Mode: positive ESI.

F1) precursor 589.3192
peak 86.0965 40 C5H12N+; peak 101.0709 9 C4H9N2O+; peak 130.0499 14 C5H8NO3+; peak 133.0609 4 C4H9N2O3+; peak 147.0764 52 C5H11N2O3+; peak 185.0556 6 C7H9N2O4+; peak 187.1441 100 C9H19N2O2+; peak 188.1477 4; peak 215.1390 55 C10H19N2O3+; peak 227.0663 5 C9H11N2O5+; peak 229.1184 7 C10H17N2O4+; peak 244.0927 10 C9H14N3O5+; peak 245.0766 11 C9H13N2O6+; peak 262.1033 40 C9H16N3O6+
Annotation: Likely formula C25H44N6O10 ([M+H]+, ion C25H45N6O10+). RT = 2.7 min.
Structure candidates for C25H44N6O10 [M+H]+, most likely first: CCC(C)C(NC(=O)C(N)C(C)O)C(=O)NC(C(=O)NC(CC(=O)O)C(=O)NC(CCC(N)=O)C(=O)O)C(C)CC (in silico): 10% | something else: 90%

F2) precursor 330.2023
peak 70.0652 70 C4H8N+; peak 74.0601 11 C3H8NO+; peak 84.0444 4; peak 86.0965 14 C5H12N+; peak 127.0866 4 C6H11N2O+; peak 132.1019 3; peak 153.1022 5 C8H13N2O+; peak 155.0816 5 C7H11N2O2+; peak 171.1128 37 C8H15N2O2+; peak 187.1438 3; peak 199.1076 17 C9H15N2O3+; peak 229.1546 100 C11H21N2O3+; peak 230.1584 3; peak 330.2019 5 precursor
Annotation: Likely formula C15H27N3O5 ([M+H]+, ion C15H28N3O5+). Likely class: Carboxylic acids and derivatives. RT = 2.7 min.
Structure candidates for C15H27N3O5 [M+H]+, most likely first: Thr-Pro-Ile, CCC(C)C(NC(=O)C1CCCN1C(=O)C(N)C(C)O)C(=O)O: 27% | Thr-Pro-Leu, CC(C)CC(NC(=O)C1CCCN1C(=O)C(N)C(C)O)C(=O)O: 15% | something else: 58%

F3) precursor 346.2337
peak 70.0652 13 C4H8N+; peak 71.0686 3; peak 72.0809 12 C4H10N+; peak 86.0964 100 C5H12N+; peak 87.0996 3; peak 120.0657 2; peak 132.1019 6 C6H14NO2+; peak 143.1180 6 C7H15N2O+; peak 157.0973 4; peak 189.1235 4 C8H17N2O3+; peak 199.1804 36 C11H23N2O+; peak 215.1391 7 C10H19N2O3+; peak 227.1753 4; peak 233.1498 4
Annotation: Tentatively Leu-Leu-Thr, CC(C)CC(N)C(=O)NC(CC(C)C)C(=O)NC(C(=O)O)C(C)O or a related isomer (C16H31N3O5, [M+H]+). RT = 2.8 min

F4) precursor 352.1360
peak 56.0498 24 C3H6N+; peak 61.0108 6 C2H5S+; peak 74.0600 6 C3H8NO+; peak 101.0707 4 C4H9N2O+; peak 104.0528 95 C4H10NS+; peak 127.0864 7 C6H11N2O+; peak 130.0685 51 C6H12NS+; peak 133.0317 8 C5H9O2S+; peak 150.0583 61 C5H12NO2S+; peak 158.0633 11 C7H12NOS+; peak 173.0918 4 C7H13N2O3+; peak 175.0900 100 C7H15N2OS+; peak 203.0846 20 C8H15N2O2S+; peak 221.0953 37 C8H17N2O3S+
Annotation: Tentatively Met-Ala-Met, CSCCC(N)C(=O)NC(C)C(=O)NC(CCSC)C(=O)O or a related isomer (C13H25N3O4S2, [M+H]+). RT = 2.8 min.
Structure candidates for C13H25N3O4S2 [M+H]+, most likely first: Met-Ala-Met, CSCCC(N)C(=O)NC(C)C(=O)NC(CCSC)C(=O)O: 40% | something else: 60%

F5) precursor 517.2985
peak 74.0601 6 C3H8NO+; peak 86.0965 100 C5H12N+; peak 133.0608 26 C4H9N2O3+; peak 143.1179 23 C7H15N2O+; peak 171.1128 18 C8H15N2O2+; peak 187.1441 10 C9H19N2O2+; peak 197.1282 3; peak 215.1390 20 C10H19N2O3+; peak 216.0981 5 C8H14N3O4+; peak 217.0819 14 C8H13N2O5+; peak 234.1084 28 C8H16N3O5+; peak 244.0927 3; peak 284.1966 5 C14H26N3O3+; peak 329.1818 3
Annotation: Best ion formula, uncertain: C22H41N6O8+. RT = 2.8 min

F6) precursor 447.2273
peak 70.0652 60 C4H8N+; peak 86.0964 27 C5H12N+; peak 104.0528 4; peak 153.1022 70 C8H13N2O+; peak 154.1065 2; peak 172.1151 2; peak 201.1055 100 C9H17N2OS+; peak 202.1090 4; peak 217.1368 23 C10H21N2OS+; peak 219.1339 9 C9H19N2O4+; peak 229.1004 74; peak 230.1036 4; peak 245.1315 9; peak 342.1844 3
Annotation: Likely formula C19H34N4O6S ([M+H]+, ion C19H35N4O6S+). RT = 2.8 min

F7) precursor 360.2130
peak 70.0652 23 C4H8N+; peak 71.0686 3; peak 72.0808 13 C4H10N+; peak 84.0808 4; peak 86.0964 100 C5H12N+; peak 87.0997 4; peak 118.0862 9 C5H12NO2+; peak 129.0658 4; peak 129.1022 8 C6H13N2O+; peak 183.1130 3; peak 197.1284 11 C10H17N2O2+; peak 199.1804 23 C11H23N2O+; peak 215.1388 11 C10H19N2O3+; peak 247.1300 3
Annotation: Likely formula C16H29N3O6 ([M+H]+, ion C16H30N3O6+). RT = 2.8 min.
Structure candidates for C16H29N3O6 [M+H]+, most likely first: Ile-Ile-Asp, CCC(C)C(N)C(=O)NC(C(=O)NC(CC(=O)O)C(=O)O)C(C)CC: 11% | Ile-Leu-Asp, CCC(C)C(N)C(=O)NC(CC(C)C)C(=O)NC(CC(=O)O)C(=O)O: 9% | Leu-Ile-Asp, CCC(C)C(NC(=O)C(N)CC(C)C)C(=O)NC(CC(=O)O)C(=O)O: 8% | Leu-Leu-Asp, CC(C)CC(N)C(=O)NC(CC(C)C)C(=O)NC(CC(=O)O)C(=O)O: 6% | something else: 66%

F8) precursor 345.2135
peak 70.0653 8 C4H8N+; peak 72.0808 9 C4H10N+; peak 86.0964 100 C5H12N+; peak 87.0553 4 C3H7N2O+; peak 141.1022 5 C7H13N2O+; peak 155.1179 6 C8H15N2O+; peak 183.1128 13 C9H15N2O2+; peak 198.0760 8 C9H12NO4+; peak 199.1805 5 C11H23N2O+; peak 200.1393 29 C9H18N3O2+; peak 211.1078 5 C10H15N2O3+; peak 215.1026 14 C9H15N2O4+; peak 228.1344 8 C10H18N3O3+; peak 232.1291 12 C9H18N3O4+
Annotation: Tentatively Asn-Ile-Val, CCC(C)C(NC(=O)C(N)CC(N)=O)C(=O)NC(C(=O)O)C(C)C or a related isomer (C15H28N4O5, [M+H]+). RT = 2.8 min.
Structure candidates for C15H28N4O5 [M+H]+, most likely first: Asn-Ile-Val, CCC(C)C(NC(=O)C(N)CC(N)=O)C(=O)NC(C(=O)O)C(C)C: 29% | Asn-Leu-Val, CC(C)CC(NC(=O)C(N)CC(N)=O)C(=O)NC(C(=O)O)C(C)C: 7% | something else: 64%

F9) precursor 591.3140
peak 70.0653 93 C4H8N+; peak 72.0809 55 C4H10N+; peak 84.0445 8 C4H6NO+; peak 86.0965 26 C5H12N+; peak 87.0554 11 C3H7N2O+; peak 101.0709 13 C4H9N2O+; peak 171.1492 40 C9H19N2O+; peak 199.1441 33 C10H19N2O2+; peak 212.1035 7 C9H14N3O3+; peak 215.1387 8 C10H19N2O3+; peak 279.1338 100 C14H19N2O4+; peak 313.1870 7 C14H25N4O4+; peak 317.1130 19 C16H17N2O5+; peak 359.1232 25 C18H19N2O6+
Annotation: Best ion formula, uncertain: C28H43N6O8+. RT = 2.8 min

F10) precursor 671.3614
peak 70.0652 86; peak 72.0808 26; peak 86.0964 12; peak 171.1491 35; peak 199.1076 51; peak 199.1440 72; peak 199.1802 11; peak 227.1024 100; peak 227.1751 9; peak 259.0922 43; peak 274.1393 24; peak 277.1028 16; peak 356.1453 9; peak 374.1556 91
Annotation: Tentative formulas, best first: C30H51N6O11+ (score 0.22, explains 98%). Small ions: 171.1491 C9H19N2O+, 86.0964 C5H12N+, 72.0808 C4H10N+, 70.0652 C4H8N+. RT = 2.8 min

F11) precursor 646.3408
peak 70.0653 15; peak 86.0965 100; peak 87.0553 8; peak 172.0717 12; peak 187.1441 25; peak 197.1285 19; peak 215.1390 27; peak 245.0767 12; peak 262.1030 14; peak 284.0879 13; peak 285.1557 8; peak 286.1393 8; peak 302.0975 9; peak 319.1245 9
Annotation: Tentative formulas, best first: C27H48N7O11+ (score 0.26, explains 100%). Small ions: 172.0717 C6H10N3O3+, 87.0553 C3H7N2O+, 86.0965 C5H12N+, 70.0653 C4H8N+. RT = 2.8 min

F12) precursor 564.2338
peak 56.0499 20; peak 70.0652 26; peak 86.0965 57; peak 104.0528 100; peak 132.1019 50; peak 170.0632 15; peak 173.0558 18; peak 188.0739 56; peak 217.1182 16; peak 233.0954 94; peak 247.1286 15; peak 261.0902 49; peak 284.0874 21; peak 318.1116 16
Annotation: Small ions: 173.0558 C6H9N2O4+, 132.1019 C6H14NO2+, 86.0965 C5H12N+, 70.0652 C4H8N+, 56.0499 C3H6N+. RT = 2.8 min

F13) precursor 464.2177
peak 86.0964 100 C5H12N+; peak 150.0584 13 C5H12NO2S+; peak 157.0608 10 C6H9N2O3+; peak 173.1285 15 C8H17N2O2+; peak 174.0873 24 C6H12N3O3+; peak 184.0717 20 C7H10N3O3+; peak 202.0821 29 C7H12N3O4+; peak 238.1185 9 C11H16N3O3+; peak 263.1422 8 C11H23N2O3S+; peak 279.1450 8 C13H19N4O3+; peak 280.1281 6; peak 297.1556 14 C13H21N4O4+; peak 298.1384 7; peak 315.1660 8 C13H23N4O5+
Annotation: Likely formula C18H33N5O7S ([M+H]+, ion C18H34N5O7S+). RT = 2.8 min.
Structure candidates for C18H33N5O7S [M+H]+, most likely first: CCC(C)C(NC(=O)C(CO)NC(=O)C(N)CC(N)=O)C(=O)NC(CCSC)C(=O)O (in silico): 10% | CSCCC(NC(=O)C(CC(C)C)NC(=O)C(CO)NC(=O)C(N)CC(N)=O)C(=O)O (in silico): 6% | something else: 84%

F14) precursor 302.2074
peak 69.0700 2; peak 70.0652 1; peak 72.0808 6 C4H10N+; peak 86.0964 100 C5H12N+; peak 87.0997 2; peak 118.0862 8 C5H12NO2+; peak 143.1179 2; peak 157.1336 100 C8H17N2O+; peak 158.1372 4; peak 185.1284 14 C9H17N2O2+; peak 189.1233 9 C8H17N2O3+; peak 231.1698 2
Annotation: Tentatively Ala-Ile-Val, CCC(C)C(NC(=O)C(C)N)C(=O)NC(C(=O)O)C(C)C or a related isomer (C14H27N3O4, [M+H]+). RT = 2.9 min.
Structure candidates for C14H27N3O4 [M+H]+, most likely first: Ala-Ile-Val, CCC(C)C(NC(=O)C(C)N)C(=O)NC(C(=O)O)C(C)C: 59% | Ala-Leu-Val, CC(C)CC(NC(=O)C(C)N)C(=O)NC(C(=O)O)C(C)C: 6% | something else: 35%

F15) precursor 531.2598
peak 70.0652 86 C4H8N+; peak 72.0809 12 C4H10N+; peak 86.0964 5 C5H12N+; peak 141.1022 55 C7H13N2O+; peak 150.0583 8 C5H12NO2S+; peak 169.0971 100 C8H13N2O2+; peak 170.1003 3; peak 186.1236 31 C8H16N3O2+; peak 214.1188 5 C9H16N3O3+; peak 221.0953 22; peak 229.1546 12 C11H21N2O3+; peak 231.0979 4; peak 301.1139 4; peak 318.1479 40
Annotation: Best ion formula, uncertain: C22H39N6O7S+. RT = 2.9 min.
Structure candidates for C22H38N6O7S [M+H]+, most likely first: CSCCC(NC(=O)C(C)NC(=O)C1CCCN1C(=O)C(NC(=O)C(N)CC(N)=O)C(C)C)C(=O)O (in silico): 17% | something else: 83%

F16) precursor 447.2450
peak 86.0964 100 C5H12N+; peak 129.1022 8 C6H13N2O+; peak 132.1019 17 C6H14NO2+; peak 157.0608 5 C6H9N2O3+; peak 173.1285 15 C8H17N2O2+; peak 175.0714 7 C6H11N2O4+; peak 183.1128 4; peak 197.1287 3; peak 201.1232 14 C9H17N2O3+; peak 203.0662 19 C7H11N2O5+; peak 212.0921 3; peak 229.1186 4 C10H17N2O4+; peak 247.1287 13 C10H19N2O5+; peak 298.1394 3
Annotation: Likely formula C19H34N4O8 ([M+H]+, ion C19H35N4O8+). Likely class: Polypeptides. RT = 2.9 min.
Structure candidates for C19H34N4O8 [M+H]+, most likely first: CCC(C)C(NC(=O)C(CO)NC(=O)C(CC(=O)O)NC(=O)C(N)CC(C)C)C(=O)O (in silico): 8% | CC(C)CC(N)C(=O)NC(CC(=O)O)C(=O)NC(CO)C(=O)NC(CC(C)C)C(=O)O (in silico): 4% | something else: 88%

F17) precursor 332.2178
peak 70.0653 26 C4H8N+; peak 72.0809 21 C4H10N+; peak 74.0601 26 C3H8NO+; peak 86.0964 100 C5H12N+; peak 118.0862 9 C5H12NO2+; peak 125.1072 8 C7H13N2+; peak 142.1228 27 C8H16NO+; peak 152.1067 11 C9H14NO+; peak 169.1332 10 C9H17N2O+; peak 173.1286 48 C8H17N2O2+; peak 187.1440 59 C9H19N2O2+; peak 201.1234 15 C9H17N2O3+; peak 215.1391 19 C10H19N2O3+; peak 219.1340 40 C9H19N2O4+
Annotation: Tentatively Ile-Thr-Val, CCC(C)C(N)C(=O)NC(C(=O)NC(C(=O)O)C(C)C)C(C)O or a related isomer (C15H29N3O5, [M+H]+). RT = 3.0 min.
Structure candidates for C15H29N3O5 [M+H]+, most likely first: Ile-Thr-Val, CCC(C)C(N)C(=O)NC(C(=O)NC(C(=O)O)C(C)C)C(C)O: 41% | Leu-Thr-Val, CC(C)CC(N)C(=O)NC(C(=O)NC(C(=O)O)C(C)C)C(C)O: 7% | something else: 52%

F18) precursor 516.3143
peak 70.0653 99 C4H8N+; peak 72.0809 16 C4H10N+; peak 84.0445 18 C4H6NO+; peak 86.0964 100 C5H12N+; peak 101.0709 15 C4H9N2O+; peak 112.0869 16 C5H10N3+; peak 157.1086 16 C6H13N4O+; peak 225.1710 35 C11H21N4O+; peak 270.1931 15 C12H24N5O2+; peak 385.2187 26 C16H29N6O5+; peak 386.2029 32 C16H28N5O6+; peak 403.2301 68 C16H31N6O6+; peak 499.2873 20 C22H39N6O7+ (NH3 lost); peak 516.3146 69 precursor
Annotation: Likely formula C22H41N7O7 ([M+H]+, ion C22H42N7O7+). RT = 3.0 min

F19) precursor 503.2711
peak 70.0653 51 C4H8N+; peak 84.0808 32 C5H10N+; peak 86.0965 100 C5H12N+; peak 102.0550 11 C4H8NO2+; peak 129.1022 43 C6H13N2O+; peak 132.1019 33 C6H14NO2+; peak 136.0756 11 C8H10NO+; peak 183.1497 7 C10H19N2O+; peak 197.1285 29 C10H17N2O2+; peak 215.1390 51 C10H19N2O3+; peak 241.0823 9 C10H13N2O5+; peak 243.1339 90 C11H19N2O4+; peak 244.1371 6; peak 259.0929 7 C10H15N2O6+
Annotation: Tentatively CC(C)CC(N)C(=O)NC(CCC(=O)O)C(=O)NC(CCC(=O)O)C(=O)NC(CC(C)C)C(=O)O or a related isomer (C22H38N4O9, [M+H]+). RT = 3.0 min.
Structure candidates for C22H38N4O9 [M+H]+, most likely first: CC(C)CC(N)C(=O)NC(CCC(=O)O)C(=O)NC(CCC(=O)O)C(=O)NC(CC(C)C)C(=O)O: 34% | something else: 66%

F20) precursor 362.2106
peak 70.0652 12 C4H8N+; peak 71.0685 2; peak 72.0808 42 C4H10N+; peak 86.0964 100 C5H12N+; peak 87.0997 3; peak 104.0527 3; peak 150.0583 10 C5H12NO2S+; peak 185.1648 78 C10H21N2O+; peak 186.1685 3; peak 213.1596 7 C11H21N2O2+; peak 247.1103 4; peak 248.1138 6; peak 249.1043 5; peak 263.1424 5 C11H23N2O3S+ (C5H9NO lost)
Annotation: Likely formula C16H31N3O4S ([M+H]+, ion C16H32N3O4S+). Likely class: Polypeptides. RT = 3.0 min.
Structure candidates for C16H31N3O4S [M+H]+, most likely first: Ile-Val-Met, CCC(C)C(N)C(=O)NC(C(=O)NC(CCSC)C(=O)O)C(C)C: 19% | Leu-Val-Met, CSCCC(NC(=O)C(NC(=O)C(N)CC(C)C)C(C)C)C(=O)O: 5% | Val-Ile-Met, CCC(C)C(NC(=O)C(N)C(C)C)C(=O)NC(CCSC)C(=O)O: 4% | something else: 72%

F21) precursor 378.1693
peak 56.0499 7 C3H6N+; peak 70.0653 7 C4H8N+; peak 86.0964 31 C5H12N+; peak 104.0528 26 C4H10NS+; peak 120.0809 10 C8H10N+; peak 133.0320 6 C5H9O2S+; peak 141.1023 6 C7H13N2O+; peak 150.0584 17 C5H12NO2S+; peak 156.1017 5 C8H14NO2+; peak 183.1128 8 C9H15N2O2+; peak 201.0707 6; peak 201.1233 100 C9H17N2O3+; peak 229.1181 6 C10H17N2O4+; peak 247.1291 5 C10H19N2O5+
Annotation: Tentatively Asp-Leu-Met, CSCCC(NC(=O)C(CC(C)C)NC(=O)C(N)CC(=O)O)C(=O)O or a related isomer (C15H27N3O6S, [M+H]+). RT = 3.0 min.
Structure candidates for C15H27N3O6S [M+H]+, most likely first: Asp-Leu-Met, CSCCC(NC(=O)C(CC(C)C)NC(=O)C(N)CC(=O)O)C(=O)O: 18% | Asp-Ile-Met, CCC(C)C(NC(=O)C(N)CC(=O)O)C(=O)NC(CCSC)C(=O)O: 5% | something else: 77%

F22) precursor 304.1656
peak 72.0809 13 C4H10N+; peak 116.0706 8 C5H10NO2+; peak 127.0867 2; peak 130.0652 18 C9H8N+; peak 132.0808 24 C9H10N+; peak 144.0808 44 C10H10N+; peak 145.0848 2; peak 159.0918 100 C10H11N2+; peak 160.0953 4; peak 170.0602 22 C11H8NO+; peak 241.1338 3; peak 259.1442 7 C15H19N2O2+ (CH3NO lost); peak 287.1389 36 C16H19N2O3+ (NH3 lost); peak 288.1426 2
Annotation: Likely tryptophylvaline, CC(C)C(NC(=O)C(N)Cc1c[nH]c2ccccc12)C(=O)O or a close isomer (C16H21N3O3, [M+H]+). RT = 3.0 min.
Structure candidates for C16H21N3O3 [M+H]+, most likely first: tryptophylvaline, CC(C)C(NC(=O)C(N)Cc1c[nH]c2ccccc12)C(=O)O: 75% | something else: 25%

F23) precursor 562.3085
peak 60.0447 26 C2H6NO+; peak 70.0653 82 C4H8N+; peak 86.0965 91 C5H12N+; peak 173.1285 68 C8H17N2O2+; peak 201.1234 29 C9H17N2O3+; peak 212.1031 24 C9H14N3O3+; peak 215.1390 54 C10H19N2O3+; peak 225.1235 32 C11H17N2O3+; peak 230.1136 23 C9H16N3O4+; peak 243.1340 28 C11H19N2O4+; peak 263.1390 100 C14H19N2O3+; peak 283.1402 23 C12H19N4O4+; peak 294.1447 37 C14H20N3O4+; peak 312.1552 42 C14H22N3O5+
Annotation: Best ion formula, uncertain: C24H44N5O10+. RT = 3.1 min

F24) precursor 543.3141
peak 70.0652 100 C4H8N+; peak 86.0964 32 C5H12N+; peak 157.0972 20 C7H13N2O2+; peak 167.0815 43 C8H11N2O2+; peak 185.0920 33 C8H13N2O3+; peak 197.1283 11 C10H17N2O2+; peak 202.1182 10 C8H16N3O3+; peak 224.1030 20 C10H14N3O3+; peak 231.1701 12 C11H23N2O3+; peak 280.1654 21 C14H22N3O3+; peak 295.1398 53 C13H19N4O4+; peak 313.1504 10 C13H21N4O5+; peak 380.2288 21; peak 408.2244 11 C19H30N5O5+
Annotation: Best ion formula, uncertain: C24H43N6O8+. A better scan would help confirm this. RT = 3.1 min

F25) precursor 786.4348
peak 70.0653 24 C4H8N+; peak 86.0964 87 C5H12N+; peak 143.1178 15 C7H15N2O+; peak 159.0766 18 C6H11N2O3+; peak 171.1128 26 C8H15N2O2+; peak 187.1077 100 C8H15N2O3+; peak 227.1383 13 C11H19N2O3+; peak 254.1495 22 C12H20N3O3+; peak 311.1710 44; peak 327.1663 29 C14H23N4O5+; peak 329.1817 52 C14H25N4O5+; peak 367.1969 15; peak 451.2298 17; peak 469.2404 20
Annotation: Best ion formula, uncertain: C34H60N9O12+. RT = 3.1 min

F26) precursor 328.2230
peak 70.0652 100 C4H8N+; peak 72.0809 10 C4H10N+; peak 86.0965 20 C5H12N+; peak 136.0759 5 C8H10NO+; peak 169.1336 54 C9H17N2O+; peak 183.1492 30 C10H19N2O+; peak 197.1287 12 C10H17N2O2+; peak 211.1440 7 C11H19N2O2+; peak 214.1296 8; peak 215.1390 17 C10H19N2O3+; peak 229.1546 13 C11H21N2O3+ (C5H9NO lost); peak 231.1701 9 C11H23N2O3+ (C5H7NO lost); peak 299.2188 17; peak 300.2215 7
Annotation: Tentatively CCC(C)C(NC(=O)C1CCCN1C(=O)C(N)C(C)C)C(=O)O or a related isomer (C16H29N3O4, [M+H]+). RT = 3.1 min.
Structure candidates for C16H29N3O4 [M+H]+, most likely first: Ile-Pro-Val, CCC(C)C(N)C(=O)N1CCCC1C(=O)NC(C(=O)O)C(C)C: 28% | Leu-Pro-Val, CC(C)CC(N)C(=O)N1CCCC1C(=O)NC(C(=O)O)C(C)C: 10% | CCC(C)C(NC(=O)C1CCCN1C(=O)C(N)C(C)C)C(=O)O: 3% | something else: 59%

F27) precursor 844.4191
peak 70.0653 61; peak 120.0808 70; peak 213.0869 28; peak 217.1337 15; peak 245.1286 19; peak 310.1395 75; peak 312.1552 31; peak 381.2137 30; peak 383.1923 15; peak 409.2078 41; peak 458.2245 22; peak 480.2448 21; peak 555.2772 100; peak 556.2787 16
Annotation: Small ions: 120.0808 C8H10N+, 70.0653 C4H8N+. RT = 3.1 min

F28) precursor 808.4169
peak 70.0653 18 C4H8N+; peak 273.1343 6 C14H17N4O2+; peak 367.1555 6; peak 493.2768 7; peak 537.2643 6; peak 550.2936 21; peak 594.3216 53; peak 640.3237 8 C21H47N9NaO12+; peak 693.3557 31; peak 720.3625 6; peak 737.3739 48; peak 764.3943 42; peak 790.4001 6; peak 808.4177 100 precursor
Annotation: Best ion formula, uncertain: C34H59N9NaO12+. RT = 3.1 min

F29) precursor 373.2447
peak 86.0964 100 C5H12N+; peak 129.0658 16 C5H9N2O2+; peak 129.1022 8 C6H13N2O+; peak 132.1019 41 C6H14NO2+; peak 143.1179 14 C7H15N2O+; peak 171.1127 8 C8H15N2O2+; peak 196.1444 53 C10H18N3O+; peak 197.1284 51 C10H17N2O2+; peak 203.1389 8 C9H19N2O3+; peak 214.1548 28 C10H20N3O2+; peak 215.1391 9 C10H19N2O3+; peak 224.1392 14 C11H18N3O2+; peak 242.1498 6 C11H20N3O3+; peak 355.2322 7
Annotation: Tentatively Gln-Leu-Ile, CCC(C)C(NC(=O)C(CC(C)C)NC(=O)C(N)CCC(N)=O)C(=O)O or a related isomer (C17H32N4O5, [M+H]+). RT = 3.1 min.
Structure candidates for C17H32N4O5 [M+H]+, most likely first: Gln-Ile-Leu, CCC(C)C(NC(=O)C(N)CCC(N)=O)C(=O)NC(CC(C)C)C(=O)O: 8% | Gln-Leu-Ile, CCC(C)C(NC(=O)C(CC(C)C)NC(=O)C(N)CCC(N)=O)C(=O)O: 5% | Gln-Leu-Leu, CC(C)CC(NC(=O)C(CC(C)C)NC(=O)C(N)CCC(N)=O)C(=O)O: 5% | something else: 82%

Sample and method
Study organism: Mammalia
Instrument: Q Exactive
Study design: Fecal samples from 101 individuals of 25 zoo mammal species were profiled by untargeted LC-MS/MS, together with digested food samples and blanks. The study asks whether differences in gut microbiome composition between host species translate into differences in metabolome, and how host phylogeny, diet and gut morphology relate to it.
Method: LC-MS/MS, Q Exactive, DDA
Material: in vitro digested food
Extract: 50% methanol
Title: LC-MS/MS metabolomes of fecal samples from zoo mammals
